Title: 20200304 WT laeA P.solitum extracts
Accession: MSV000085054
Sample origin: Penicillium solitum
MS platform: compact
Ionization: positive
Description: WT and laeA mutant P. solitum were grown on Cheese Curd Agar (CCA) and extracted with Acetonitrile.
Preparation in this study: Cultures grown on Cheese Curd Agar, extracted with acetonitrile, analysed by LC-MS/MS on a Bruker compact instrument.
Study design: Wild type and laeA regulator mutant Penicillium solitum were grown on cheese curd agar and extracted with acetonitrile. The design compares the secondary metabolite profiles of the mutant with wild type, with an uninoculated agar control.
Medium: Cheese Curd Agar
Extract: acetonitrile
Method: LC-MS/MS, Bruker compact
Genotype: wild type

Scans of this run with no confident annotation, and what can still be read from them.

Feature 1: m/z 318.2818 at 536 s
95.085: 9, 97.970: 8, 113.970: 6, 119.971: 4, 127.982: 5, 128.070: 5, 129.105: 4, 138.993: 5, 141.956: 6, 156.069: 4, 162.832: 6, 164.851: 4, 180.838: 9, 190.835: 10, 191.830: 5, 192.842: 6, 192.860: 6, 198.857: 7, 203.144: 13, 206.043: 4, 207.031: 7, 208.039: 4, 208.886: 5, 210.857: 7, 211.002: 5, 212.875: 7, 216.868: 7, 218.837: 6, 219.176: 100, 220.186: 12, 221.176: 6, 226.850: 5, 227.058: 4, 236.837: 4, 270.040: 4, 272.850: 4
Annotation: Best ion formula, uncertain: C21H36NO+. A better scan would help confirm this. Confidence 0.81.
Annotated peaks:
  219.176: C15H23O+ (C6H13N lost)
  203.144: C14H19O+ (C7H17N lost)
  95.085: C7H11+

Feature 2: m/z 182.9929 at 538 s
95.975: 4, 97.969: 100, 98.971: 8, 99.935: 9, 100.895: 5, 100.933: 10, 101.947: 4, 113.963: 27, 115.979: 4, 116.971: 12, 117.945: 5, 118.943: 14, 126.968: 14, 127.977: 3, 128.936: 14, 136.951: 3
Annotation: Reads as inorganic or metal-containing ion. Confidence 0.80.

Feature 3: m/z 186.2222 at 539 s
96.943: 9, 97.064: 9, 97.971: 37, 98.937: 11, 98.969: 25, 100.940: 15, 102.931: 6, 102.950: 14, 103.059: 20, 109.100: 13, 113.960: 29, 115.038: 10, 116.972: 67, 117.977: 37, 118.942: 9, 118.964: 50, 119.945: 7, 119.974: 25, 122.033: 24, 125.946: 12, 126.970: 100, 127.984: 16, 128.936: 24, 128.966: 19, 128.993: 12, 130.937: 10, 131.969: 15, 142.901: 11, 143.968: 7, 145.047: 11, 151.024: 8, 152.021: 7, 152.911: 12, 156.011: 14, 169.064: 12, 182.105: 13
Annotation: Best ion formula, uncertain: C12H28N+. Some main peaks are unassigned, so the spectrum may be mixed.

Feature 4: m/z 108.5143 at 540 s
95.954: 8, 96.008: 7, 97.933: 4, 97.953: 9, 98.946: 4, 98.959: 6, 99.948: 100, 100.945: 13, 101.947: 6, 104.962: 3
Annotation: Reads as inorganic or metal-containing ion. Confidence 0.80.

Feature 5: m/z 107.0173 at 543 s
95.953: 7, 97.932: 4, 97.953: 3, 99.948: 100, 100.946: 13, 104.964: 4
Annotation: Reads as inorganic or metal-containing ion. Confidence 0.80.

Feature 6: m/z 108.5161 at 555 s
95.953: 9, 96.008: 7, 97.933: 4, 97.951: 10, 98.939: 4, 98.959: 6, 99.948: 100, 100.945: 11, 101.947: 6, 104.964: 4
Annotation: Reads as inorganic or metal-containing ion. Confidence 0.80.

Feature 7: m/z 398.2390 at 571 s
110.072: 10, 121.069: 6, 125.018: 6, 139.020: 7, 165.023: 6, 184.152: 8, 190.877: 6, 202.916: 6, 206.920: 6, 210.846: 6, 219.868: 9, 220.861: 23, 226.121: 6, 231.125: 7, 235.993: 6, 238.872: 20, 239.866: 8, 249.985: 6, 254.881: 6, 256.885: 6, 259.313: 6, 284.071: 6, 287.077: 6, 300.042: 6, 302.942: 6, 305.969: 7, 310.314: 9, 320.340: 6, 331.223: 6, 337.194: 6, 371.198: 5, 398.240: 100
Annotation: Best ion formula, uncertain: C21H33N3NaO3+. Another ion of the same compound would help confirm this.

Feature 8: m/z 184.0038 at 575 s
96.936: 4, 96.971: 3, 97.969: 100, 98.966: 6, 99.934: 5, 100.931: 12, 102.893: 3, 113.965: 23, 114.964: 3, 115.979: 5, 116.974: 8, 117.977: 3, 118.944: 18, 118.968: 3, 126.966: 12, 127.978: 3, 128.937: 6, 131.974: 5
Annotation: Reads as inorganic or metal-containing ion. Confidence 0.80.

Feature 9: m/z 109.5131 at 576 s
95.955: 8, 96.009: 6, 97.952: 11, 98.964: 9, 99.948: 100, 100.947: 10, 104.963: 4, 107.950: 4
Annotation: Reads as inorganic or metal-containing ion. Confidence 0.80.

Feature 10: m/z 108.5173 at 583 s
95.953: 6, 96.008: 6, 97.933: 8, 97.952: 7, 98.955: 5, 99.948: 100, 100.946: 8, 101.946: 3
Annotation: Reads as inorganic or metal-containing ion. Confidence 0.80.

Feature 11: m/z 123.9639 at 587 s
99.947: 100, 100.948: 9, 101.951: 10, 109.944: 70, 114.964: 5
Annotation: Reads as inorganic or metal-containing ion. Confidence 0.80.

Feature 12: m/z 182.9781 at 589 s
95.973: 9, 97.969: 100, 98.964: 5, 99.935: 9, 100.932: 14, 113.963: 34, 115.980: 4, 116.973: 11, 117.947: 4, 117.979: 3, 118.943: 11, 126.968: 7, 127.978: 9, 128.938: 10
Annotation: Reads as inorganic or metal-containing ion. Confidence 0.80.

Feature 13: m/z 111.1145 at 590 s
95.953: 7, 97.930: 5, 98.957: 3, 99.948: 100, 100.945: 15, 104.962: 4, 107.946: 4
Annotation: Reads as inorganic or metal-containing ion. Confidence 0.80.

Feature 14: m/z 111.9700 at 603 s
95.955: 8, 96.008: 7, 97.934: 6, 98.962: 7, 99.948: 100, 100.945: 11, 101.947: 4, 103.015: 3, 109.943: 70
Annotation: Reads as inorganic or metal-containing ion. Confidence 0.80.

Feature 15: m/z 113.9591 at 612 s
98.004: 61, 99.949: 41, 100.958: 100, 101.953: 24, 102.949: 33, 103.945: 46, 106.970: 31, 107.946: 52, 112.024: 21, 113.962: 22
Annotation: Reads as inorganic or metal-containing ion. Confidence 0.80.

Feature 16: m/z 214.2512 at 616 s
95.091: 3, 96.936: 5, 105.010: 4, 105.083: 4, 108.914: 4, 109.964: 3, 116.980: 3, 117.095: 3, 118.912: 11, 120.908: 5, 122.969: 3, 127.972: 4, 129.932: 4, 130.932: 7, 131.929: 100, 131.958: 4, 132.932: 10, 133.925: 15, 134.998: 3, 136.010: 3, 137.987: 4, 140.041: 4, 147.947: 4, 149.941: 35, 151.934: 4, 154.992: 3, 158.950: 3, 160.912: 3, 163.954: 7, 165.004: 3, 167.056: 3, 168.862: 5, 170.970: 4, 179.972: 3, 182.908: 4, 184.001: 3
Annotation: Best ion formula, uncertain: C14H32N+. A better scan would help confirm this. Some main peaks are unassigned, so the spectrum may be mixed.
